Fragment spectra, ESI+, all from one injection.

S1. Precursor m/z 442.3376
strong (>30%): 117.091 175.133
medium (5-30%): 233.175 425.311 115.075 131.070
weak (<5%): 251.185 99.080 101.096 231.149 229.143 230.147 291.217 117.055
Tentatively PPG (7), CC(O)COC(C)COC(C)COC(C)COC(C)COC(C)COC(C)CO (C21H44O8, [M+NH4]+). Class: Organooxygen compounds. Estimated probability 0.67. Retention 421 s.
Chance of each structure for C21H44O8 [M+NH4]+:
  PPG (7), CC(O)COC(C)COC(C)COC(C)COC(C)COC(C)COC(C)CO: 67%
  CC(O)COCC(C)OCC(C)OCC(C)OCC(C)OCC(C)OCC(C)O: 4%
  not listed: 29%
Peak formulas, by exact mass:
  m/z 99.080 C6H11O+
  m/z 115.075 C6H11O2+
  m/z 117.091 C6H13O2+
  m/z 131.070 C6H11O3+
  m/z 175.133 C9H19O3+
  m/z 233.175 C12H25O4+
  m/z 251.185 C12H27O5+
  m/z 425.311 C21H45O8+

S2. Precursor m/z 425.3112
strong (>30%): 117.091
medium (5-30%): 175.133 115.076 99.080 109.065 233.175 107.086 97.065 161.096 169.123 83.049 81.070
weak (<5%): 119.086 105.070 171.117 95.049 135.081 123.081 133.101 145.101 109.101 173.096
[M+H]+ of C21H44O8; probably PPG (7), CC(O)COC(C)COC(C)COC(C)COC(C)COC(C)COC(C)CO or a near isomer. Class: Organooxygen compounds. Estimated probability 0.80. Retention 425 s.
Chance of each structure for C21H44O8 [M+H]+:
  PPG (7), CC(O)COC(C)COC(C)COC(C)COC(C)COC(C)COC(C)CO: 29%
  CC(O)COCC(C)OCC(C)OCC(C)OCC(C)OCC(C)OCC(C)O: 5%
  OCCCOCCCOCCCOCCCOCCCOCCCOCCCO: 4%
  not listed: 62%
Peak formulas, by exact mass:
  m/z 81.070 C6H9+
  m/z 83.049 C5H7O+
  m/z 95.049 C6H7O+
  m/z 97.065 C6H9O+
  m/z 99.080 C6H11O+
  m/z 105.070 C8H9+
  m/z 107.086 C8H11+
  m/z 109.065 C7H9O+
  m/z 109.101 C8H13+
  m/z 115.076 C6H11O2+
  m/z 117.091 C6H13O2+
  m/z 119.086 C9H11+
  m/z 123.081 C8H11O+
  m/z 135.081 C9H11O+
  m/z 145.101 C11H13+
  m/z 161.096 C11H13O+
  m/z 169.123 C10H17O2+
  m/z 171.117 C13H15+
  m/z 173.096 C12H13O+
  m/z 175.133 C9H19O3+
  m/z 233.175 C12H25O4+

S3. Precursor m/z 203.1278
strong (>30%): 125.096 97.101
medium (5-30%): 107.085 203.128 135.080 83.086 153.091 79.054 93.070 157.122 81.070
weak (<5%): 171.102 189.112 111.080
[M+H]+ of C10H18O4; a weak lead is COC(=O)CCCCCCCC(=O)O or something close to it. Estimated probability 0.52. Retention 425 s.
Chance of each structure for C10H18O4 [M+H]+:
  COC(=O)CCCCCCCC(=O)O: 39%
  Sebacic acid, O=C(O)CCCCCCCCC(=O)O: 9%
  not listed: 52%
Peak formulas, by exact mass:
  m/z 79.054 C6H7+
  m/z 81.070 C6H9+
  m/z 83.086 C6H11+
  m/z 93.070 C7H9+
  m/z 97.101 C7H13+
  m/z 107.085 C8H11+
  m/z 125.096 C8H13O+
  m/z 135.080 C9H11O+
  m/z 153.091 C9H13O2+
  m/z 157.122 C9H17O2+
  m/z 203.128 C10H19O4+ (precursor)

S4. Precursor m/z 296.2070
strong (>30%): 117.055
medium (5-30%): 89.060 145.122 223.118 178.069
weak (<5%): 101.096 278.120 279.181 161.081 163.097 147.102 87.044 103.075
Tentatively methyl 2-[2-[2-(2-butoxyethoxy)ethoxy]ethoxy]acetate, CCCCOCCOCCOCCOCC(=O)OC (C13H26O6, [M+NH4]+). Estimated probability 0.66. Retention 431 s.
Chance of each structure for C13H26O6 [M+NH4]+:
  methyl 2-[2-[2-(2-butoxyethoxy)ethoxy]ethoxy]acetate, CCCCOCCOCCOCCOCC(=O)OC: 66%
  not listed: 34%
Peak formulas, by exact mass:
  m/z 89.060 C4H9O2+
  m/z 101.096 C6H13O+
  m/z 117.055 C5H9O3+
  m/z 145.122 C8H17O2+
  m/z 223.118 C9H19O6+

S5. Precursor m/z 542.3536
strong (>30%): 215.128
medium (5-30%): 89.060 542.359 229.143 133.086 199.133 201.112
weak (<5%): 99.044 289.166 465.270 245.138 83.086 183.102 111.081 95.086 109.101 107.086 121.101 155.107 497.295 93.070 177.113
Likely formula C25H48O11 ([M+NH4]+, ion C25H52NO11+). Estimated probability 0.86. Retention 436 s.
Peak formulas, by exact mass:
  m/z 89.060 C4H9O2+
  m/z 99.044 C5H7O2+
  m/z 199.133 C11H19O3+
  m/z 201.112 C10H17O4+
  m/z 215.128 C11H19O4+
  m/z 229.143 C12H21O4+
  m/z 542.359 C25H52NO11+ (precursor)

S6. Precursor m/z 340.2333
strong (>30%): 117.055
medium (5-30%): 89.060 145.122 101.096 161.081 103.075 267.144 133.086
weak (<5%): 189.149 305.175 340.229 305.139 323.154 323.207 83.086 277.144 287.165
[M+NH4]+ of C15H30O7, probably CCCCOCCOCCOCCOCCOCC(=O)OC. Estimated probability 0.73. Retention 436 s.
Chance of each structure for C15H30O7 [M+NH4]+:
  CCCCOCCOCCOCCOCCOCC(=O)OC: 73%
  not listed: 27%
Peak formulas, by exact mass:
  m/z 89.060 C4H9O2+
  m/z 101.096 C6H13O+
  m/z 103.075 C5H11O2+
  m/z 117.055 C5H9O3+
  m/z 145.122 C8H17O2+
  m/z 161.081 C7H13O4+
  m/z 189.149 C10H21O3+
  m/z 267.144 C11H23O7+
  m/z 340.229 C15H34NO7+ (precursor)

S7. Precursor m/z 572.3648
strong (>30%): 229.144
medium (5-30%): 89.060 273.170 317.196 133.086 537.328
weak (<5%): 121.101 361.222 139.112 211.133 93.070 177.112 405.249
Tentatively O=C(CCCCCCCCC(=O)OCCOCCOCCOCCO)OCCOCCOCCOCCO (C26H50O12, [M+NH4]+). Estimated probability 0.67. Retention 437 s.
Chance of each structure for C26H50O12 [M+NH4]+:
  O=C(CCCCCCCCC(=O)OCCOCCOCCOCCO)OCCOCCOCCOCCO: 67%
  not listed: 33%
Peak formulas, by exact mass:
  m/z 89.060 C4H9O2+
  m/z 121.101 C9H13+
  m/z 139.112 C9H15O+
  m/z 229.144 C12H21O4+
  m/z 273.170 C14H25O5+
  m/z 537.328 C26H49O11+

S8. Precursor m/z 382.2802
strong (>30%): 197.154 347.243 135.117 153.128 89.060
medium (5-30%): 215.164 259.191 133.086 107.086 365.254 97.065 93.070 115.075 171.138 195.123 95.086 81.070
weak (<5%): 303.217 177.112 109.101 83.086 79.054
[M+NH4]+ of C18H36O7; a weak lead is O=C(CCCCCCCCCO)OCCOCCOCCOCCO or something close to it. Estimated probability 0.51. Retention 439 s.
Chance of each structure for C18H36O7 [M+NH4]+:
  O=C(CCCCCCCCCO)OCCOCCOCCOCCO: 37%
  not listed: 63%
Peak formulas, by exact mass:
  m/z 81.070 C6H9+
  m/z 89.060 C4H9O2+
  m/z 93.070 C7H9+
  m/z 95.086 C7H11+
  m/z 97.065 C6H9O+
  m/z 107.086 C8H11+
  m/z 115.075 C6H11O2+
  m/z 135.117 C10H15+
  m/z 153.128 C10H17O+
  m/z 171.138 C10H19O2+
  m/z 195.123 C8H19O5+
  m/z 197.154 C12H21O2+
  m/z 303.217 C16H31O5+
  m/z 347.243 C18H35O6+
  m/z 365.254 C18H37O7+

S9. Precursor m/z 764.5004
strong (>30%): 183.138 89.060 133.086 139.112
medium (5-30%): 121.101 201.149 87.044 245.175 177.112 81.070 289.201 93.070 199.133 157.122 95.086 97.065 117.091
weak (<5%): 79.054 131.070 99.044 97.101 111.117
Likely formula C35H70O16 ([M+NH4]+, ion C35H74NO16+). Estimated probability 0.79. Retention 441 s.
Peak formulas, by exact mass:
  m/z 79.054 C6H7+
  m/z 81.070 C6H9+
  m/z 87.044 C4H7O2+
  m/z 89.060 C4H9O2+
  m/z 93.070 C7H9+
  m/z 95.086 C7H11+
  m/z 97.065 C6H9O+
  m/z 97.101 C7H13+
  m/z 99.044 C5H7O2+
  m/z 117.091 C6H13O2+
  m/z 121.101 C9H13+
  m/z 131.070 C6H11O3+
  m/z 139.112 C9H15O+
  m/z 157.122 C9H17O2+
  m/z 177.112 C8H17O4+
  m/z 183.138 C11H19O2+
  m/z 199.133 C11H19O3+
  m/z 201.149 C11H21O3+
  m/z 245.175 C13H25O4+
  m/z 289.201 C15H29O5+

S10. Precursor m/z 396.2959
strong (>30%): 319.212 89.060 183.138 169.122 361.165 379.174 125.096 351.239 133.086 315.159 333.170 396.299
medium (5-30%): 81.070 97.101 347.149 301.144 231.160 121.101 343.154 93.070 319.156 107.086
Likely formula C19H38O7 ([M+NH4]+, ion C19H42NO7+). Estimated probability 0.75. Retention 442 s.
Peak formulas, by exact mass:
  m/z 81.070 C6H9+
  m/z 89.060 C4H9O2+
  m/z 93.070 C7H9+
  m/z 97.101 C7H13+
  m/z 107.086 C8H11+
  m/z 121.101 C9H13+
  m/z 125.096 C8H13O+
  m/z 169.122 C10H17O2+
  m/z 183.138 C11H19O2+
  m/z 319.212 C16H31O6+
  m/z 351.239 C17H35O7+
  m/z 396.299 C19H42NO7+ (precursor)

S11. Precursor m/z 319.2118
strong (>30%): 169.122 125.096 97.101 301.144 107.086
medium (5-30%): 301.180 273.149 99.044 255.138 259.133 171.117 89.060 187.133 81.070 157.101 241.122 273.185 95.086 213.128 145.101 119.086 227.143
Likely formula C16H30O6 ([M+H]+, ion C16H31O6+). Class: Fatty Acyls. This scan alone may not settle the call. Estimated probability 0.90. Retention 442 s.
Chance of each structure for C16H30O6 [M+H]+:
  bis(3-hydroxy-2,2-dimethylpropyl) hexanedioate, CC(C)(CO)COC(=O)CCCCC(=O)OCC(C)(C)CO: 19%
  bis(5-hydroxypentyl) hexanedioate, O=C(CCCCC(=O)OCCCCCO)OCCCCCO: 5%
  not listed: 76%
Peak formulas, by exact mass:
  m/z 81.070 C6H9+
  m/z 89.060 C4H9O2+
  m/z 95.086 C7H11+
  m/z 97.101 C7H13+
  m/z 99.044 C5H7O2+
  m/z 107.086 C8H11+
  m/z 119.086 C9H11+
  m/z 125.096 C8H13O+
  m/z 145.101 C11H13+
  m/z 157.101 C12H13+
  m/z 169.122 C10H17O2+
  m/z 171.117 C13H15+
  m/z 187.133 C10H19O3+

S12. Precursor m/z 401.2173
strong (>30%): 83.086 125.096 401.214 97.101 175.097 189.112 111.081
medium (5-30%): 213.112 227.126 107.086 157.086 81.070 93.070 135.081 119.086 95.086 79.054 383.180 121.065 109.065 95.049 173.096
Ranked ion formulas (unconfirmed): C20H33O8+ (score 0.84, explains 92%). Assuming C20H33O8+: assigned ions: 213.112 C11H17O4+, 189.112 C9H17O4+, 175.097 C8H15O4+, 173.096 C12H13O+, 157.086 C8H13O3+, 135.081 C9H11O+, 125.096 C8H13O+, 121.065 C8H9O+, 119.086 C9H11+, 111.081 C7H11O+, 109.065 C7H9O+, 107.086 C8H11+, 97.101 C7H13+, 95.086 C7H11+, 95.049 C6H7O+, 93.070 C7H9+, 83.086 C6H11+, 81.070 C6H9+, 79.054 C6H7+. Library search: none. Retention 442 s.

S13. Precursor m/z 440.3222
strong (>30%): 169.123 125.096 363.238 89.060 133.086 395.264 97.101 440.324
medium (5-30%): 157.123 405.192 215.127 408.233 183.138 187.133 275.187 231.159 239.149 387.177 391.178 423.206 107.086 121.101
Best ion formula, uncertain: C21H46NO8+. Estimated probability 0.67. Retention 447 s.
Peak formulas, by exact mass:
  m/z 89.060 C4H9O2+
  m/z 97.101 C7H13+
  m/z 107.086 C8H11+
  m/z 121.101 C9H13+
  m/z 125.096 C8H13O+
  m/z 157.123 C9H17O2+
  m/z 169.123 C10H17O2+
  m/z 183.138 C11H19O2+
  m/z 187.133 C10H19O3+
  m/z 215.127 C11H19O4+
  m/z 231.159 C12H23O4+
  m/z 239.149 C10H23O6+
  m/z 363.238 C18H35O7+
  m/z 395.264 C19H39O8+
  m/z 440.324 C21H46NO8+ (precursor)

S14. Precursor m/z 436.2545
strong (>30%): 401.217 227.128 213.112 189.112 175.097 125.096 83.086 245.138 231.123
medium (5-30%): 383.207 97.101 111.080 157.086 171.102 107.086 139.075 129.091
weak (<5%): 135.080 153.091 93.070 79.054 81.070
Best ion formula, uncertain: C20H38NO9+. Retention 449 s.
Peak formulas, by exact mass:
  m/z 83.086 C6H11+
  m/z 97.101 C7H13+
  m/z 107.086 C8H11+
  m/z 111.080 C7H11O+
  m/z 125.096 C8H13O+
  m/z 129.091 C7H13O2+
  m/z 135.080 C9H11O+
  m/z 139.075 C8H11O2+
  m/z 153.091 C9H13O2+
  m/z 157.086 C8H13O3+
  m/z 171.102 C9H15O3+
  m/z 175.097 C8H15O4+
  m/z 189.112 C9H17O4+
  m/z 213.112 C11H17O4+
  m/z 227.128 C12H19O4+
  m/z 231.123 C11H19O5+
  m/z 245.138 C12H21O5+
  m/z 383.207 C20H31O7+
  m/z 401.217 C20H33O8+

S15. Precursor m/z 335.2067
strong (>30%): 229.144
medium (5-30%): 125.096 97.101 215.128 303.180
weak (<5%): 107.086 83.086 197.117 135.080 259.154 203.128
[M+H]+ of C16H30O7; a weak lead is O=C(O)CCCCCCCCC(=O)OCCOCCOCCO or something close to it. Estimated probability 0.51. Retention 453 s.
Chance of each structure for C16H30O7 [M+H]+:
  O=C(O)CCCCCCCCC(=O)OCCOCCOCCO: 37%
  COC(=O)CCCCCCCC(=O)OCCOCCOCCO (in silico): 6%
  not listed: 57%
Peak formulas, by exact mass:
  m/z 97.101 C7H13+
  m/z 125.096 C8H13O+
  m/z 215.128 C11H19O4+
  m/z 229.144 C12H21O4+
  m/z 303.180 C15H27O6+

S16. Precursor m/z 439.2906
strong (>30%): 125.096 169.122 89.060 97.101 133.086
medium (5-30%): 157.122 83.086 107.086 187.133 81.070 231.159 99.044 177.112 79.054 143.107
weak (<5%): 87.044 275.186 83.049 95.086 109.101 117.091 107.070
Best ion formula, uncertain: C21H43O9+. Another ion of the same compound would help confirm this. Estimated probability 0.83. Retention 453 s.
Peak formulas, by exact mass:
  m/z 79.054 C6H7+
  m/z 81.070 C6H9+
  m/z 83.086 C6H11+
  m/z 87.044 C4H7O2+
  m/z 89.060 C4H9O2+
  m/z 97.101 C7H13+
  m/z 99.044 C5H7O2+
  m/z 107.086 C8H11+
  m/z 125.096 C8H13O+
  m/z 143.107 C8H15O2+
  m/z 157.122 C9H17O2+
  m/z 169.122 C10H17O2+
  m/z 177.112 C8H17O4+
  m/z 187.133 C10H19O3+
  m/z 231.159 C12H23O4+
  m/z 275.186 C14H27O5+

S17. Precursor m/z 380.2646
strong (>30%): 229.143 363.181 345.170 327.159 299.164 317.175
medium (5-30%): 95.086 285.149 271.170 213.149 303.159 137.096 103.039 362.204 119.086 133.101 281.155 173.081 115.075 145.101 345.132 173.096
Low-mass fragments fit 173.081 C8H13O4+, 145.101 C11H13+, 137.096 C9H13O+, 119.086 C9H11+, 115.075 C6H11O2+, 103.039 C4H7O3+, 95.086 C7H11+. No formula scored well. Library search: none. Retention 454 s.

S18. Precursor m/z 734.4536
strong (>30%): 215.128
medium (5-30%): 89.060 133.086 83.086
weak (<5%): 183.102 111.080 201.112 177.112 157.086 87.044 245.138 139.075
Likely formula C33H64O16 ([M+NH4]+, ion C33H68NO16+). Estimated probability 0.82. Retention 454 s.
Peak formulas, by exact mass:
  m/z 83.086 C6H11+
  m/z 89.060 C4H9O2+
  m/z 111.080 C7H11O+
  m/z 183.102 C10H15O3+
  m/z 201.112 C10H17O4+
  m/z 215.128 C11H19O4+

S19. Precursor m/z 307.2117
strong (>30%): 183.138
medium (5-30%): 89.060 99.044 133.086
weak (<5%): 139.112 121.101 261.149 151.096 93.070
Likely formula C15H30O6 ([M+H]+, ion C15H31O6+). Much of the strong signal is not assigned to this ion. Retention 456 s.

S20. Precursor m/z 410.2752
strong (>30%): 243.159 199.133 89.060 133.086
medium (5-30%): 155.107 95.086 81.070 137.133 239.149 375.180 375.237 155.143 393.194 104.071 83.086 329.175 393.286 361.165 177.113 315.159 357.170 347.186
Likely formula C19H36O8 ([M+NH4]+, ion C19H40NO8+). Estimated probability 0.92. Retention 457 s.
Peak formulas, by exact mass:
  m/z 81.070 C6H9+
  m/z 83.086 C6H11+
  m/z 89.060 C4H9O2+
  m/z 95.086 C7H11+
  m/z 137.133 C10H17+
  m/z 155.107 C9H15O2+
  m/z 155.143 C10H19O+
  m/z 177.113 C8H17O4+
  m/z 199.133 C11H19O3+
  m/z 239.149 C10H23O6+

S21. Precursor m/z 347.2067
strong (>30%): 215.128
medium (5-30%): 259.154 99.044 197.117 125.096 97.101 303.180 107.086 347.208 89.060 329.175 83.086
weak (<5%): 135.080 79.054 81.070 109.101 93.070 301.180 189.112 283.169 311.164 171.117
[M+H]+ of C17H30O7; a weak lead is 1,4,7,10,13-pentaoxacyclodocosane-14,22-dione, O=C1CCCCCCCC(=O)OCCOCCOCCOCCO1 or something close to it. Estimated probability 0.51. Retention 460 s.
Chance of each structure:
  1,4,7,10,13-pentaoxacyclodocosane-14,22-dione, O=C1CCCCCCCC(=O)OCCOCCOCCOCCO1 as [M+H]+: 14%
  bis[2-(2-hydroxyethoxy)ethyl] nonanedioate, O=C(CCCCCCCC(=O)OCCOCCO)OCCOCCO as [M+H-H2O]+: 6%
  not listed: 80%
Peak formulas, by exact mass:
  m/z 79.054 C6H7+
  m/z 81.070 C6H9+
  m/z 83.086 C6H11+
  m/z 89.060 C4H9O2+
  m/z 93.070 C7H9+
  m/z 97.101 C7H13+
  m/z 99.044 C5H7O2+
  m/z 107.086 C8H11+
  m/z 109.101 C8H13+
  m/z 125.096 C8H13O+
  m/z 135.080 C9H11O+
  m/z 197.117 C11H17O3+
  m/z 215.128 C11H19O4+
  m/z 259.154 C13H23O5+
  m/z 303.180 C15H27O6+
  m/z 347.208 C17H31O7+ (precursor)

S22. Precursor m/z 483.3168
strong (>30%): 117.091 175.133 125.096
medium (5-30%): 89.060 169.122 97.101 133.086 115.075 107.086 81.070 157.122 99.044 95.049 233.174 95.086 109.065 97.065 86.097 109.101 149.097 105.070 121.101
Best ion formula, uncertain: C23H47O10+. Another ion of the same compound would help confirm this. Estimated probability 0.76. Retention 461 s.
Peak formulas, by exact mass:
  m/z 81.070 C6H9+
  m/z 89.060 C4H9O2+
  m/z 95.049 C6H7O+
  m/z 95.086 C7H11+
  m/z 97.065 C6H9O+
  m/z 97.101 C7H13+
  m/z 99.044 C5H7O2+
  m/z 105.070 C8H9+
  m/z 107.086 C8H11+
  m/z 109.065 C7H9O+
  m/z 109.101 C8H13+
  m/z 115.075 C6H11O2+
  m/z 117.091 C6H13O2+
  m/z 121.101 C9H13+
  m/z 125.096 C8H13O+
  m/z 149.097 C10H13O+
  m/z 157.122 C9H17O2+
  m/z 169.122 C10H17O2+
  m/z 175.133 C9H19O3+
  m/z 233.174 C12H25O4+

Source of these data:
Source given for the study: environmental samples
Acquired on: Q Exactive
Material: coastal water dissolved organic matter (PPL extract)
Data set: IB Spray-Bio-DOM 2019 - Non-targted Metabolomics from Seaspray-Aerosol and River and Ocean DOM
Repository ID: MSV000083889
